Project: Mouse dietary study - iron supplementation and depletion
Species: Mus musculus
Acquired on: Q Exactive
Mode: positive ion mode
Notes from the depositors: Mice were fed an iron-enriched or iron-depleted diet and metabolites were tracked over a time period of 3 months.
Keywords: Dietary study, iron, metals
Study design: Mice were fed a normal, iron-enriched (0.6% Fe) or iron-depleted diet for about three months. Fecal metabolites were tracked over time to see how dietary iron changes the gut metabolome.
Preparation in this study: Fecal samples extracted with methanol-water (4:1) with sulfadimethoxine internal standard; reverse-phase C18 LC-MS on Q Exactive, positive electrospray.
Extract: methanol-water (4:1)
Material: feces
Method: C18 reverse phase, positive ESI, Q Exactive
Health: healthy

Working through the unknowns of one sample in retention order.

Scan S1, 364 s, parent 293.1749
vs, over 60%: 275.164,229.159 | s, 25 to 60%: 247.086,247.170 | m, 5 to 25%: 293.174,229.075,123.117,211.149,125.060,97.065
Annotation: Ion C17H25O4+, likely [M+H]+ of C17H24O4; structure open. This scan alone may not settle the call. (p = 0.87).
Annotated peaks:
- 293.174 precursor
- 275.164 C17H23O3+ (loss of H2O)
- 247.170 C16H23O2+ (loss of CH2O2)
- 229.159 C16H21O+ (loss of CH2O2 + H2O)
- 211.149 C16H19+ (loss of CH6O4)
- 125.060 C7H9O2+
- 123.117 C9H15+
- 97.065 C6H9O+
Possible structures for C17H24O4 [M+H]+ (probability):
- Aquilarabietic acid K, CC1(C(=O)O)CCCC2(C)C3CCC(=O)CC3C(=O)CC12, p=0.32
- CC1(C(=O)O)CCCC2(C)C1CCC13OC1C(=O)CCC23, p=0.05
- CC1(C(=O)O)CCCC2(C)C1CCC1=CC(=O)CCC12O, p=0.04
- none of these, p=0.59

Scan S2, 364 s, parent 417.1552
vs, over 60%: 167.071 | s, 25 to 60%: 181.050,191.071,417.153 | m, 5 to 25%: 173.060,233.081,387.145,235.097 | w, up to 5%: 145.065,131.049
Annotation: [M+H-H2O]+ of C22H26O9; best candidate, uncertain: Ciwujiatone, COc1cc(C(=O)C2COC(c3cc(OC)c(O)c(OC)c3)C2CO)cc(OC)c1O. Class: Furanoid lignans. (p = 0.59).
Annotated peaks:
- 417.153 precursor
- 387.145 C21H23O7+ (loss of CH2O)
- 235.097 C13H15O4+
- 233.081 C13H13O4+
- 191.071 C11H11O3+
- 181.050 C9H9O4+
- 173.060 C11H9O2+
- 167.071 C9H11O3+
- 145.065 C10H9O+
- 131.049 C9H7O+
Possible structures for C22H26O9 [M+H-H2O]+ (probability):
- Ciwujiatone, COc1cc(C(=O)C2COC(c3cc(OC)c(O)c(OC)c3)C2CO)cc(OC)c1O, p=0.59
- COc1cc(C2OCC3C2COC3(O)c2cc(OC)c(O)c(OC)c2)cc(OC)c1O (in silico), p=0.03
- none of these, p=0.38

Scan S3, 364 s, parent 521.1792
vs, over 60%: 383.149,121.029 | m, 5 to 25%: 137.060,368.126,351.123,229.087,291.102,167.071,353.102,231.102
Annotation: Ion C29H29O9+, likely [M+H]+ of C29H28O9; structure open. (p = 0.70).
Annotated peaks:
- 383.149 C22H23O6+
- 368.126 C21H20O6+•
- 351.123 C21H19O5+
- 231.102 C14H15O3+
- 229.087 C14H13O3+
- 167.071 C9H11O3+
- 137.060 C8H9O2+
- 121.029 C7H5O2+

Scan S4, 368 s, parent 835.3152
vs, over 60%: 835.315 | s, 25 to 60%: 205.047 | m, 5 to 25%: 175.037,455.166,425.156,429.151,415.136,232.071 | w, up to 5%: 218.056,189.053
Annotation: Ion C42H52NaO16+, likely [M+Na]+ of C42H52O16; structure open. This scan alone may not settle the call. (p = 0.71).
Annotated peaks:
- 835.315 precursor
- 455.166 C32H23O3+
- 429.151 C30H21O3+
- 425.156 C31H21O2+
- 232.071 C11H13NaO4+•
- 205.047 C9H10NaO4+
- 189.053 C9H10NaO3+
- 175.037 C8H8NaO3+
Possible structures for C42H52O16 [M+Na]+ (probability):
- COc1cc(C(O)C(CO)Oc2c(OC)cc(C(O)C(CO)Oc3c(OC)cc(C4Oc5c(OC)cc(CCCO)cc5C4CO)cc3OC)cc2OC)ccc1O (in silico), p=0.14
- none of these, p=0.86

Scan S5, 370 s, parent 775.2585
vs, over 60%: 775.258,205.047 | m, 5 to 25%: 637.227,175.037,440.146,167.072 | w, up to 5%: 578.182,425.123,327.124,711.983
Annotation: Likely COc1cc(C(O)C(CO)Oc2c(OC)cc(C3OCC(C(O)c4cc(OC)c(O)c(OC)c4)C3COC(=O)c3ccc(O)cc3)cc2OC)ccc1O (C39H44O15, [M+Na]+). (p = 0.72).
Annotated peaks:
- 775.258 precursor
- 637.227 C32H38NaO12+
- 425.123 C21H22NaO8+
- 205.047 C9H10NaO4+
- 175.037 C8H8NaO3+
- 167.072 C9H11O3+
Possible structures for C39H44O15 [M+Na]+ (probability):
- COc1cc(C(O)C(CO)Oc2c(OC)cc(C3OCC(C(O)c4cc(OC)c(O)c(OC)c4)C3COC(=O)c3ccc(O)cc3)cc2OC)ccc1O, p=0.72
- none of these, p=0.28

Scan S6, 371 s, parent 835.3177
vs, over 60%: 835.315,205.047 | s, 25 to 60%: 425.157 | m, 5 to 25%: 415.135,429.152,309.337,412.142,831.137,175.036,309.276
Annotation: Ion C42H52NaO16+, likely [M+Na]+ of C42H52O16; structure open. (p = 0.75).
Annotated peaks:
- 835.315 precursor
- 429.152 C21H26NaO8+
- 425.157 C22H26NaO7+
- 415.135 C29H19O3+
- 205.047 C9H10NaO4+
Possible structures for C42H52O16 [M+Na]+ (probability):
- COc1cc(C(O)C(CO)Oc2c(OC)cc(C(O)C(CO)Oc3c(OC)cc(C4Oc5c(OC)cc(CCCO)cc5C4CO)cc3OC)cc2OC)ccc1O (in silico), p=0.20
- none of these, p=0.80

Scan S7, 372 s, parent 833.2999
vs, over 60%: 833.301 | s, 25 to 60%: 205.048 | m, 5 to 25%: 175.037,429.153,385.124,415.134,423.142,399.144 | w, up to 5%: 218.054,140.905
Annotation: Ion C42H50NaO16+, likely [M+Na]+ of C42H50O16; structure open. (p = 0.76).
Annotated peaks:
- 833.301 precursor
- 429.153 C21H26NaO8+
- 423.142 C22H24NaO7+
- 415.134 C29H19O3+
- 399.144 C20H24NaO7+
- 385.124 C28H17O2+
- 205.048 C9H10NaO4+
- 175.037 C8H8NaO3+
Possible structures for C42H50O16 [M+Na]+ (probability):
- COc1cc(C(O)C(CO)Oc2c(OC)cc(C(O)C(CO)Oc3c(OC)cc(C4Oc5c(OC)cc(C=CCO)cc5C4CO)cc3OC)cc2OC)ccc1O, p=0.50
- COc1cc(C(O)C(CO)Oc2c(OC)cc(C3OCC4C(c5cc(OC)c(OC(CO)C(O)c6ccc(O)c(OC)c6)c(OC)c5)OCC34)cc2OC)ccc1O, p=0.05
- Phyllostadimer A, COc1cc(C(O)C2COC(c3cc(OC)c(O)c(OC)c3)C(C3COC(C(O)c4ccc(O)c(OC)c4)COC3c3cc(OC)c(O)c(OC)c3)CO2)ccc1O, p=0.04
- COc1cc(C(O)C(CO)Oc2c(OC)cc(C3OCC4C(c5cc(OC)c(OC(CO)C(O)c6cccc(O)c6OC)c(OC)c5)OCC34)cc2OC)ccc1O, p=0.04
- none of these, p=0.37

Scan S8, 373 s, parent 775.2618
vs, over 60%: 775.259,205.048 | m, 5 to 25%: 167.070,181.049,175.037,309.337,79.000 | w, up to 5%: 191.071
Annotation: Likely COc1cc(C(O)C(CO)Oc2c(OC)cc(C3OCC(C(O)c4cc(OC)c(O)c(OC)c4)C3COC(=O)c3ccc(O)cc3)cc2OC)ccc1O (C39H44O15, [M+Na]+). (p = 0.73).
Annotated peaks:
- 775.259 precursor
- 205.048 C9H10NaO4+
- 191.071 C11H11O3+
- 175.037 C8H8NaO3+
- 167.070 C9H11O3+
Possible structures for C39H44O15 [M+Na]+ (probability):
- COc1cc(C(O)C(CO)Oc2c(OC)cc(C3OCC(C(O)c4cc(OC)c(O)c(OC)c4)C3COC(=O)c3ccc(O)cc3)cc2OC)ccc1O, p=0.73
- none of these, p=0.27

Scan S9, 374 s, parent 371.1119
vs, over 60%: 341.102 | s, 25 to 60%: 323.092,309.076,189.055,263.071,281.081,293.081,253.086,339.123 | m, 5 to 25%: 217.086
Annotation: Best ion formula, uncertain: C20H19O7+. (p = 0.59).
Annotated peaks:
- 341.102 C19H17O6+ (loss of CH2O)
- 323.092 C19H15O5+ (loss of CH4O2)
- 309.076 C18H13O5+ (loss of C2H6O2)
- 293.081 C18H13O4+ (loss of C2H6O3)
- 281.081 C17H13O4+ (loss of C3H6O3)
- 263.071 C17H11O3+
- 253.086 C16H13O3+
- 217.086 C13H13O3+
- 189.055 C11H9O3+

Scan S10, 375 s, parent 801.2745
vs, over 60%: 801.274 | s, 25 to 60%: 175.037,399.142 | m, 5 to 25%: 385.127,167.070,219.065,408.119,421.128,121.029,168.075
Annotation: [M+Na]+ of C41H46O15; best candidate, uncertain: COc1cc(C(O)C(CO)Oc2ccc(C(O)C(CO)Oc3c(OC)cc(C4Oc5c(OC)cc(C=CC=O)cc5C4CO)cc3OC)cc2OC)ccc1O. (p = 0.62).
Annotated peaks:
- 801.274 precursor
- 408.119 C21H21NaO7+•
- 399.142 C20H24NaO7+
- 385.127 C19H22NaO7+
- 175.037 C8H8NaO3+
- 167.070 C9H11O3+
- 121.029 C7H5O2+
Possible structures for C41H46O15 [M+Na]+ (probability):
- COc1cc(C(O)C(CO)Oc2ccc(C(O)C(CO)Oc3c(OC)cc(C4Oc5c(OC)cc(C=CC=O)cc5C4CO)cc3OC)cc2OC)ccc1O, p=0.62
- none of these, p=0.38

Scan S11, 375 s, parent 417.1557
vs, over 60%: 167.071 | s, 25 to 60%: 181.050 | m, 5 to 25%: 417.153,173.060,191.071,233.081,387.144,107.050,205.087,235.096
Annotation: [M+H-H2O]+ of C22H26O9; best candidate, uncertain: Ciwujiatone, COc1cc(C(=O)C2COC(c3cc(OC)c(O)c(OC)c3)C2CO)cc(OC)c1O. Class: Furanoid lignans. (p = 0.59).
Annotated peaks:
- 417.153 precursor
- 387.144 C21H23O7+ (loss of CH2O)
- 233.081 C13H13O4+
- 205.087 C12H13O3+
- 191.071 C11H11O3+
- 181.050 C9H9O4+
- 173.060 C11H9O2+
- 167.071 C9H11O3+
- 107.050 C7H7O+
Possible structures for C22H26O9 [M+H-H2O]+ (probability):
- Ciwujiatone, COc1cc(C(=O)C2COC(c3cc(OC)c(O)c(OC)c3)C2CO)cc(OC)c1O, p=0.59
- COc1cc(C2OCC3C2COC3(O)c2cc(OC)c(O)c(OC)c2)cc(OC)c1O (in silico), p=0.03
- none of these, p=0.38

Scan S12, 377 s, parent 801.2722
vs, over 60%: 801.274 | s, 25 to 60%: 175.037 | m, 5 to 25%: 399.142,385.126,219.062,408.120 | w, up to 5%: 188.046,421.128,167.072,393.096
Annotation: [M+Na]+ of C41H46O15; best candidate, uncertain: COc1cc(C(O)C(CO)Oc2ccc(C(O)C(CO)Oc3c(OC)cc(C4Oc5c(OC)cc(C=CC=O)cc5C4CO)cc3OC)cc2OC)ccc1O. (p = 0.63).
Annotated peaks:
- 801.274 precursor
- 408.120 C21H21NaO7+•
- 399.142 C20H24NaO7+
- 393.096 C20H18NaO7+
- 385.126 C19H22NaO7+
- 175.037 C8H8NaO3+
Possible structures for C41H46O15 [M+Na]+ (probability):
- COc1cc(C(O)C(CO)Oc2ccc(C(O)C(CO)Oc3c(OC)cc(C4Oc5c(OC)cc(C=CC=O)cc5C4CO)cc3OC)cc2OC)ccc1O, p=0.63
- none of these, p=0.37

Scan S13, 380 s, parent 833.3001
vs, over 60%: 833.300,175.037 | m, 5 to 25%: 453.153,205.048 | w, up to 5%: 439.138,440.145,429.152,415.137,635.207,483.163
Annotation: Ion C42H50NaO16+, likely [M+Na]+ of C42H50O16; structure open. (p = 0.84).
Annotated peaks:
- 833.300 precursor
- 453.153 C23H26NaO8+
- 439.138 C22H24NaO8+
- 205.048 C9H10NaO4+
- 175.037 C8H8NaO3+
Possible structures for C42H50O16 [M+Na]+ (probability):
- COc1cc(C(O)C(CO)Oc2c(OC)cc(C3OCC4C(c5cc(OC)c(OC(CO)C(O)c6ccc(O)c(OC)c6)c(OC)c5)OCC34)cc2OC)ccc1O, p=0.22
- COc1cc(C(O)C(CO)Oc2ccc(C(O)C(CO)Oc3c(OC)cc(C4OCC5C(c6cc(OC)c(O)c(OC)c6)OCC45)cc3OC)cc2OC)ccc1O, p=0.06
- COc1cc(C(O)C(CO)Oc2c(OC)cc(C(O)C(CO)Oc3c(OC)cc(C4Oc5c(OC)cc(C=CCO)cc5C4CO)cc3OC)cc2OC)ccc1O, p=0.05
- COc1cc(C(O)C(CO)Oc2c(OC)cc(C3OCC4C(c5cc(OC)c(OC(CO)C(O)c6cccc(O)c6OC)c(OC)c5)OCC34)cc2OC)ccc1O, p=0.04
- none of these, p=0.63

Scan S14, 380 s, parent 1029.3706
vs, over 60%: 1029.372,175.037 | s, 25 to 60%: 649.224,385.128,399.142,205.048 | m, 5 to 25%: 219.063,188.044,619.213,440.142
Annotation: Likely COc1cc(C(O)C(CO)Oc2ccc(C(O)C(CO)Oc3c(OC)cc(C4OCC5C(c6cc(OC)c(OC(CO)C(O)c7ccc(O)c(OC)c7)c(OC)c6)OCC45)cc3OC)cc2OC)ccc1O (C52H62O20, [M+Na]+). (p = 0.74).
Annotated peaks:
- 1029.372 precursor
- 440.142 C31H20O3+•
- 399.142 C20H24NaO7+
- 385.128 C19H22NaO7+
- 219.063 C10H12NaO4+
- 205.048 C9H10NaO4+
- 188.044 C9H9NaO3+•
- 175.037 C8H8NaO3+
Possible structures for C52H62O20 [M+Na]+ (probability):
- COc1cc(C(O)C(CO)Oc2ccc(C(O)C(CO)Oc3c(OC)cc(C4OCC5C(c6cc(OC)c(OC(CO)C(O)c7ccc(O)c(OC)c7)c(OC)c6)OCC45)cc3OC)cc2OC)ccc1O, p=0.74
- none of these, p=0.26

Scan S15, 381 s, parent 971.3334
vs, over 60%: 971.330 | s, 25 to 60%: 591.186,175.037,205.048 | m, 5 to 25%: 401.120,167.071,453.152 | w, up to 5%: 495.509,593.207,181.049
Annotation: Ion C49H56NaO19+, likely [M+Na]+ of C49H56O19; structure open. (p = 0.80).
Annotated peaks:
- 971.330 precursor
- 593.207 C23H38NaO16+
- 591.186 C30H32NaO11+
- 453.152 C32H21O3+
- 205.048 C9H10NaO4+
- 181.049 C9H9O4+
- 175.037 C8H8NaO3+
- 167.071 C9H11O3+
Possible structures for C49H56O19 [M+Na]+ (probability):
- COc1cc(C(O)C(CO)Oc2ccc(C(O)C(CO)Oc3c(OC)cc(C4OCC(C(O)c5cc(OC)c(O)c(OC)c5)C4COC(=O)c4ccc(O)cc4)cc3OC)cc2OC)ccc1O (in silico), p=0.17
- none of these, p=0.83

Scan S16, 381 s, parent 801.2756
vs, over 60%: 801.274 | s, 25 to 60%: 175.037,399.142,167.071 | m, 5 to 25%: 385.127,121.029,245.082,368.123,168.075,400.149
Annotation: Ion C41H46NaO15+, likely [M+Na]+ of C41H46O15; structure open. This scan alone may not settle the call. (p = 0.72).
Annotated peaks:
- 801.274 precursor
- 399.142 C20H24NaO7+
- 385.127 C19H22NaO7+
- 245.082 C14H13O4+
- 175.037 C8H8NaO3+
- 167.071 C9H11O3+
- 121.029 C7H5O2+
Possible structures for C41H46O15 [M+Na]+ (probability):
- COc1cc(C(O)C(CO)Oc2ccc(C(O)C(CO)Oc3c(OC)cc(C4Oc5c(OC)cc(C=CC=O)cc5C4CO)cc3OC)cc2OC)ccc1O, p=0.45
- none of these, p=0.55

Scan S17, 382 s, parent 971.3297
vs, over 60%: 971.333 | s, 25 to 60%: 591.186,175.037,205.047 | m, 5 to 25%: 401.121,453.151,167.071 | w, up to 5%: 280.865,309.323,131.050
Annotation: Ion C49H56NaO19+, likely [M+Na]+ of C49H56O19; structure open. Class: Furanoid lignans. (p = 0.81).
Annotated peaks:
- 971.333 precursor
- 591.186 C30H32NaO11+
- 453.151 C32H21O3+
- 401.121 C19H22NaO8+
- 205.047 C9H10NaO4+
- 175.037 C8H8NaO3+
- 167.071 C9H11O3+
- 131.050 C9H7O+
Possible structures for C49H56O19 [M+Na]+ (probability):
- COc1cc(C(O)C(CO)Oc2ccc(C(O)C(CO)Oc3c(OC)cc(C4OCC(C(O)c5cc(OC)c(O)c(OC)c5)C4COC(=O)c4ccc(O)cc4)cc3OC)cc2OC)ccc1O (in silico), p=0.17
- none of these, p=0.83

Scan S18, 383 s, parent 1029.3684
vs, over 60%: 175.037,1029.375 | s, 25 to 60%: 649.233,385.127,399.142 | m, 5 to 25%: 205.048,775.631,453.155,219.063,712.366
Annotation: Likely COc1cc(C(O)C(CO)Oc2ccc(C(O)C(CO)Oc3c(OC)cc(C4OCC5C(c6cc(OC)c(OC(CO)C(O)c7ccc(O)c(OC)c7)c(OC)c6)OCC45)cc3OC)cc2OC)ccc1O (C52H62O20, [M+Na]+). (p = 0.74).
Annotated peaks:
- 1029.375 precursor
- 649.233 C26H42NaO17+
- 399.142 C20H24NaO7+
- 385.127 C19H22NaO7+
- 219.063 C10H12NaO4+
- 205.048 C9H10NaO4+
- 175.037 C8H8NaO3+
Possible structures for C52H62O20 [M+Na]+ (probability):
- COc1cc(C(O)C(CO)Oc2ccc(C(O)C(CO)Oc3c(OC)cc(C4OCC5C(c6cc(OC)c(OC(CO)C(O)c7ccc(O)c(OC)c7)c(OC)c6)OCC45)cc3OC)cc2OC)ccc1O, p=0.74
- none of these, p=0.26

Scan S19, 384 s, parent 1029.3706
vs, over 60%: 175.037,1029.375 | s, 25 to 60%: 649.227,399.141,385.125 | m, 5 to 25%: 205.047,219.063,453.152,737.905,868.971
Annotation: Likely COc1cc(C(O)C(CO)Oc2ccc(C(O)C(CO)Oc3c(OC)cc(C4OCC5C(c6cc(OC)c(OC(CO)C(O)c7ccc(O)c(OC)c7)c(OC)c6)OCC45)cc3OC)cc2OC)ccc1O (C52H62O20, [M+Na]+). (p = 0.74).
Annotated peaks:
- 1029.375 precursor
- 649.227 C33H38NaO12+
- 385.125 C28H17O2+
- 219.063 C10H12NaO4+
- 205.047 C9H10NaO4+
- 175.037 C8H8NaO3+
Possible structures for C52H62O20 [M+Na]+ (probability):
- COc1cc(C(O)C(CO)Oc2ccc(C(O)C(CO)Oc3c(OC)cc(C4OCC5C(c6cc(OC)c(OC(CO)C(O)c7ccc(O)c(OC)c7)c(OC)c6)OCC45)cc3OC)cc2OC)ccc1O, p=0.74
- none of these, p=0.26

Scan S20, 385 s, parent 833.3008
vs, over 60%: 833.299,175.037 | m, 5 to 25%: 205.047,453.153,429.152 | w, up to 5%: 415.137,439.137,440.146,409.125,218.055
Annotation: Ion C42H50NaO16+, likely [M+Na]+ of C42H50O16; structure open. (p = 0.82).
Annotated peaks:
- 833.299 precursor
- 453.153 C23H26NaO8+
- 439.137 C22H24NaO8+
- 429.152 C21H26NaO8+
- 415.137 C20H24NaO8+
- 205.047 C9H10NaO4+
- 175.037 C8H8NaO3+
Possible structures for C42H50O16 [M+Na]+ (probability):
- COc1cc(C(O)C(CO)Oc2c(OC)cc(C3OCC4C(c5cc(OC)c(OC(CO)C(O)c6ccc(O)c(OC)c6)c(OC)c5)OCC34)cc2OC)ccc1O, p=0.22
- COc1cc(C(O)C(CO)Oc2ccc(C(O)C(CO)Oc3c(OC)cc(C4OCC5C(c6cc(OC)c(O)c(OC)c6)OCC45)cc3OC)cc2OC)ccc1O, p=0.06
- COc1cc(C(O)C(CO)Oc2c(OC)cc(C(O)C(CO)Oc3c(OC)cc(C4Oc5c(OC)cc(C=CCO)cc5C4CO)cc3OC)cc2OC)ccc1O, p=0.05
- COc1cc(C(O)C(CO)Oc2c(OC)cc(C3OCC4C(c5cc(OC)c(OC(CO)C(O)c6cccc(O)c6OC)c(OC)c5)OCC34)cc2OC)ccc1O, p=0.04
- none of these, p=0.63

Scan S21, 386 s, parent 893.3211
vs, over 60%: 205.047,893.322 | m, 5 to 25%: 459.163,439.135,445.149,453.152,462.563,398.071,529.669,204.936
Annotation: Best ion formula, uncertain: C44H54NaO18+. (p = 0.67).
Annotated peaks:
- 893.322 precursor
- 459.163 C22H28NaO9+
- 453.152 C23H26NaO8+
- 445.149 C21H26NaO9+
- 439.135 C31H19O3+
- 205.047 C9H10NaO4+
Possible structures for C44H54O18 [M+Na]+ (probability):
- COc1cc(C(O)C(CO)Oc2c(OC)cc(C3OCC4C(c5cc(OC)c(OC(CO)C(O)c6cc(OC)c(O)c(OC)c6)c(OC)c5)OCC34)cc2OC)cc(OC)c1O (in silico), p=0.14
- none of these, p=0.86

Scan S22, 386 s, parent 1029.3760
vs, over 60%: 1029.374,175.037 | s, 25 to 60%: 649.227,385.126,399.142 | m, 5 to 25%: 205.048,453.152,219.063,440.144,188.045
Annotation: Likely COc1cc(C(O)C(CO)Oc2ccc(C(O)C(CO)Oc3c(OC)cc(C4OCC5C(c6cc(OC)c(OC(CO)C(O)c7ccc(O)c(OC)c7)c(OC)c6)OCC45)cc3OC)cc2OC)ccc1O (C52H62O20, [M+Na]+). (p = 0.74).
Annotated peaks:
- 1029.374 precursor
- 649.227 C33H38NaO12+
- 453.152 C23H26NaO8+
- 399.142 C20H24NaO7+
- 219.063 C10H12NaO4+
- 205.048 C9H10NaO4+
- 175.037 C8H8NaO3+
Possible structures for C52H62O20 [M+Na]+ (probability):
- COc1cc(C(O)C(CO)Oc2ccc(C(O)C(CO)Oc3c(OC)cc(C4OCC5C(c6cc(OC)c(OC(CO)C(O)c7ccc(O)c(OC)c7)c(OC)c6)OCC45)cc3OC)cc2OC)ccc1O, p=0.74
- none of these, p=0.26

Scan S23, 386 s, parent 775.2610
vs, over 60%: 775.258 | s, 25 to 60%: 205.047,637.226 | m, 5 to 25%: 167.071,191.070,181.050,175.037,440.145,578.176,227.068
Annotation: Likely COc1cc(C(O)C(CO)Oc2c(OC)cc(C3OCC(C(O)c4cc(OC)c(O)c(OC)c4)C3COC(=O)c3ccc(O)cc3)cc2OC)ccc1O (C39H44O15, [M+Na]+). (p = 0.72).
Annotated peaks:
- 775.258 precursor
- 637.226 C32H38NaO12+
- 578.176 C29H31NaO11+•
- 440.145 C22H25NaO8+•
- 227.068 C12H12NaO3+
- 205.047 C9H10NaO4+
- 181.050 C9H9O4+
- 175.037 C8H8NaO3+
- 167.071 C9H11O3+
Possible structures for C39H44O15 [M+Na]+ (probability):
- COc1cc(C(O)C(CO)Oc2c(OC)cc(C3OCC(C(O)c4cc(OC)c(O)c(OC)c4)C3COC(=O)c3ccc(O)cc3)cc2OC)ccc1O, p=0.72
- none of these, p=0.28

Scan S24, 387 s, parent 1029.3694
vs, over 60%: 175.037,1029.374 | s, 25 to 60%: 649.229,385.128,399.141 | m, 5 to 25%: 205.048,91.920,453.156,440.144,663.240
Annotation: Likely COc1cc(C(O)C(CO)Oc2ccc(C(O)C(CO)Oc3c(OC)cc(C4OCC5C(c6cc(OC)c(OC(CO)C(O)c7ccc(O)c(OC)c7)c(OC)c6)OCC45)cc3OC)cc2OC)ccc1O (C52H62O20, [M+Na]+). (p = 0.74).
Annotated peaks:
- 1029.374 precursor
- 453.156 C25H25O8+
- 440.144 C31H20O3+•
- 385.128 C19H22NaO7+
- 205.048 C9H10NaO4+
- 175.037 C8H8NaO3+
Possible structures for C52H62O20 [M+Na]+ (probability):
- COc1cc(C(O)C(CO)Oc2ccc(C(O)C(CO)Oc3c(OC)cc(C4OCC5C(c6cc(OC)c(OC(CO)C(O)c7ccc(O)c(OC)c7)c(OC)c6)OCC45)cc3OC)cc2OC)ccc1O, p=0.74
- none of these, p=0.26

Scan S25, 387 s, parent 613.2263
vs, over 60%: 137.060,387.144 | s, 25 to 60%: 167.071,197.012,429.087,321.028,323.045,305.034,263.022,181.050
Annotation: Best ion formula, uncertain: C32H37O12+. This scan alone may not settle the call.

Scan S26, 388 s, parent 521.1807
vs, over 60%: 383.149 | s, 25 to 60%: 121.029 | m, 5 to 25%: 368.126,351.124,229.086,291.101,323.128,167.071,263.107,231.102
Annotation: Ion C29H29O9+, likely [M+H]+ of C29H28O9; structure open. (p = 0.70).
Annotated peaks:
- 383.149 C22H23O6+
- 368.126 C21H20O6+•
- 351.124 C21H19O5+
- 263.107 C18H15O2+
- 231.102 C14H15O3+
- 229.086 C14H13O3+
- 167.071 C9H11O3+
- 121.029 C7H5O2+

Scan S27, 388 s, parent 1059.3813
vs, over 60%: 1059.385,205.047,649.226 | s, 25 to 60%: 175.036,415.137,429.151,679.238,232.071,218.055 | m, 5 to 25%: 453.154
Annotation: Best ion formula, uncertain: C53H64NaO21+. (p = 0.58).
Annotated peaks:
- 1059.385 precursor
- 679.238 C34H40NaO13+
- 649.226 C33H38NaO12+
- 453.154 C23H26NaO8+
- 429.151 C30H21O3+
- 415.137 C20H24NaO8+
- 232.071 C11H13NaO4+•
- 218.055 C10H11NaO4+•
- 205.047 C9H10NaO4+
- 175.036 C8H8NaO3+
Possible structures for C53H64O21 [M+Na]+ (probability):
- COc1cc(C(O)C(CO)Oc2ccc(C(O)C(CO)Oc3c(OC)cc(C4OCC5C(c6cc(OC)c(OC(CO)C(O)c7cc(OC)c(O)c(OC)c7)c(OC)c6)OCC45)cc3OC)cc2OC)ccc1O (in silico), p=0.06
- COc1cc(C(O)C(CO)Oc2c(OC)cc(C(O)C(CO)Oc3c(OC)cc(C4OCC5C(c6cc(OC)c(OC(CO)C(O)c7ccc(O)c(OC)c7)c(OC)c6)OCC45)cc3OC)cc2OC)ccc1O (in silico), p=0.05
- none of these, p=0.89

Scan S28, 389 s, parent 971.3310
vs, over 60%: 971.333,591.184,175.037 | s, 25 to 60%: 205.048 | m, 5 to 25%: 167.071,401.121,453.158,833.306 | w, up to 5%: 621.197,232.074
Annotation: Ion C49H56NaO19+, likely [M+Na]+ of C49H56O19; structure open. Class: Furanoid lignans. (p = 0.81).
Annotated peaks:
- 971.333 precursor
- 833.306 C44H49O16+
- 591.184 C30H32NaO11+
- 453.158 C16H30NaO13+
- 401.121 C19H22NaO8+
- 205.048 C9H10NaO4+
- 175.037 C8H8NaO3+
- 167.071 C9H11O3+
Possible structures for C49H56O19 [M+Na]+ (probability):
- COc1cc(C(O)C(CO)Oc2ccc(C(O)C(CO)Oc3c(OC)cc(C4OCC(C(O)c5cc(OC)c(O)c(OC)c5)C4COC(=O)c4ccc(O)cc4)cc3OC)cc2OC)ccc1O (in silico), p=0.17
- none of these, p=0.83

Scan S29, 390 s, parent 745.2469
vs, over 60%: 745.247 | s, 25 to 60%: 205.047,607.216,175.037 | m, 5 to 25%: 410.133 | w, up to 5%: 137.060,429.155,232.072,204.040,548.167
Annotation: Low-mass fragments fit 137.060 C8H9O2+. No formula scored well. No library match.

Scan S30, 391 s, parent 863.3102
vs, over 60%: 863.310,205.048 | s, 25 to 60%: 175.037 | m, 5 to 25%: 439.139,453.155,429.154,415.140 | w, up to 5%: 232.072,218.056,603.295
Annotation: Best ion formula, uncertain: C43H52NaO17+. (p = 0.66).
Annotated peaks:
- 863.310 precursor
- 603.295 C34H44NaO8+
- 429.154 C21H26NaO8+
- 415.140 C22H23O8+
- 205.048 C9H10NaO4+
- 175.037 C8H8NaO3+
Possible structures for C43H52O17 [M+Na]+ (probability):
- COc1cc(C(O)C(CO)Oc2c(OC)cc(C(O)C(CO)Oc3c(OC)cc(C4OCC5C(c6cc(OC)c(O)c(OC)c6)OCC45)cc3OC)cc2OC)ccc1O, p=0.30
- 5'-Methoxyhedyotisol A, COc1cc(C(O)C(CO)Oc2c(OC)cc(C3OCC4C(c5cc(OC)c(OC(CO)C(O)c6cc(OC)c(O)c(OC)c6)c(OC)c5)OCC34)cc2OC)ccc1O, p=0.23
- COc1ccc(C(O)C(CO)Oc2c(OC)cc(C3OCC4C(c5cc(OC)c(OC(CO)C(O)c6cc(OC)c(O)c(OC)c6)c(OC)c5)OCC34)cc2OC)cc1O, p=0.04
- none of these, p=0.43

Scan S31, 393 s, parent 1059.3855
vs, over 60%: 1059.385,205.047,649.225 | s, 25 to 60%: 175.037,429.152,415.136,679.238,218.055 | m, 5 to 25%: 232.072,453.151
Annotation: Best ion formula, uncertain: C53H64NaO21+. (p = 0.58).
Annotated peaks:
- 1059.385 precursor
- 679.238 C34H40NaO13+
- 453.151 C32H21O3+
- 429.152 C21H26NaO8+
- 232.072 C11H13NaO4+•
- 218.055 C10H11NaO4+•
- 205.047 C9H10NaO4+
- 175.037 C8H8NaO3+
Possible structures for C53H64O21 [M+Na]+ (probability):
- COc1cc(C(O)C(CO)Oc2ccc(C(O)C(CO)Oc3c(OC)cc(C4OCC5C(c6cc(OC)c(OC(CO)C(O)c7cc(OC)c(O)c(OC)c7)c(OC)c6)OCC45)cc3OC)cc2OC)ccc1O (in silico), p=0.06
- COc1cc(C(O)C(CO)Oc2c(OC)cc(C(O)C(CO)Oc3c(OC)cc(C4OCC5C(c6cc(OC)c(OC(CO)C(O)c7ccc(O)c(OC)c7)c(OC)c6)OCC45)cc3OC)cc2OC)ccc1O (in silico), p=0.05
- none of these, p=0.89

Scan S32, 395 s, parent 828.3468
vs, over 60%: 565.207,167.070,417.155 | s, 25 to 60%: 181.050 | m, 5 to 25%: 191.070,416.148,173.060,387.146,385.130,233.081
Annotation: Tentatively COc1cc(C(O)C(CO)Oc2c(OC)cc(C3OCC4C(c5cc(OC)c(OC(CO)C(O)c6ccc(O)c(OC)c6)c(OC)c5)OCC34)cc2OC)ccc1O or a related isomer (C42H50O16, [M+NH4]+). (p = 0.52).
Annotated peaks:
- 565.207 C31H33O10+
- 417.155 C22H25O8+
- 416.148 C22H24O8+•
- 387.146 C21H23O7+
- 385.130 C21H21O7+
- 233.081 C13H13O4+
- 191.070 C11H11O3+
- 181.050 C9H9O4+
- 173.060 C11H9O2+
- 167.070 C9H11O3+
Possible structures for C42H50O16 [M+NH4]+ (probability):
- COc1cc(C(O)C(CO)Oc2ccc(C(O)C(CO)Oc3c(OC)cc(C4OCC5C(c6cc(OC)c(O)c(OC)c6)OCC45)cc3OC)cc2OC)ccc1O, p=0.20
- COc1cc(C(O)C(CO)Oc2c(OC)cc(C3OCC4C(c5cc(OC)c(OC(CO)C(O)c6ccc(O)c(OC)c6)c(OC)c5)OCC34)cc2OC)ccc1O, p=0.07
- Phyllostadimer A, COc1cc(C(O)C2COC(c3cc(OC)c(O)c(OC)c3)C(C3COC(C(O)c4ccc(O)c(OC)c4)COC3c3cc(OC)c(O)c(OC)c3)CO2)ccc1O, p=0.03
- none of these, p=0.70

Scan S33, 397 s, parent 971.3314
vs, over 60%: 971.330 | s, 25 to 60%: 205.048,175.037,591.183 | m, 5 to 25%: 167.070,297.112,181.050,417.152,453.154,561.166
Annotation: Ion C49H56NaO19+, likely [M+Na]+ of C49H56O19; structure open. Class: Furanoid lignans. (p = 0.79).
Annotated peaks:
- 971.330 precursor
- 561.166 C18H34NaO18+
- 453.154 C23H26NaO8+
- 205.048 C9H10NaO4+
- 181.050 C9H9O4+
- 175.037 C8H8NaO3+
- 167.070 C9H11O3+
Possible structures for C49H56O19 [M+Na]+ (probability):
- COc1cc(C(O)C(CO)Oc2ccc(C(O)C(CO)Oc3c(OC)cc(C4OCC(C(O)c5cc(OC)c(O)c(OC)c5)C4COC(=O)c4ccc(O)cc4)cc3OC)cc2OC)ccc1O (in silico), p=0.17
- none of these, p=0.83

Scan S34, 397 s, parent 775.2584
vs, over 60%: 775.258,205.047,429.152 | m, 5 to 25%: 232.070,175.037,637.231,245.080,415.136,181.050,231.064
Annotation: [M+Na]+ of C39H44O15; best candidate, uncertain: COc1cc(C(O)C(CO)Oc2c(OC)cc(C3OCC(C(O)c4cc(OC)c(O)c(OC)c4)C3COC(=O)c3ccc(O)cc3)cc2OC)ccc1O. This scan alone may not settle the call. (p = 0.66).
Annotated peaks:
- 775.258 precursor
- 637.231 C34H37O12+
- 429.152 C21H26NaO8+
- 415.136 C29H19O3+
- 245.080 C12H14NaO4+
- 232.070 C11H13NaO4+•
- 231.064 C11H12NaO4+
- 205.047 C9H10NaO4+
- 181.050 C9H9O4+
- 175.037 C8H8NaO3+
Possible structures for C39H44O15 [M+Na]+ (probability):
- COc1cc(C(O)C(CO)Oc2c(OC)cc(C3OCC(C(O)c4cc(OC)c(O)c(OC)c4)C3COC(=O)c3ccc(O)cc3)cc2OC)ccc1O, p=0.66
- none of these, p=0.34
